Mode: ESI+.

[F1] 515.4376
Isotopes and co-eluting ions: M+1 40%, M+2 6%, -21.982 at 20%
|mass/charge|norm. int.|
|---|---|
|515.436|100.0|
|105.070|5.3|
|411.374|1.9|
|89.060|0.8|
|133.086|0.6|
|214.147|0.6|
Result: By mass alone: 105.070 C8H9+, 89.060 C4H9O2+. Retention time: 2.8 min. CE 35.

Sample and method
Organism: Homo sapiens
Acquired on: Obitrap ID-X Tribrid
Study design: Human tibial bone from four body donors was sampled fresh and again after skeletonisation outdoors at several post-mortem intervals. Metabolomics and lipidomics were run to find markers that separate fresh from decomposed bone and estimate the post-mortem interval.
Sample metadata: clinical group: deceased body donor; method: reversed-phase C18, positive ESI, lipidomics; time: 834 days post-mortem; material: tibial bone; decomposition stage: Skeletonised
Dataset: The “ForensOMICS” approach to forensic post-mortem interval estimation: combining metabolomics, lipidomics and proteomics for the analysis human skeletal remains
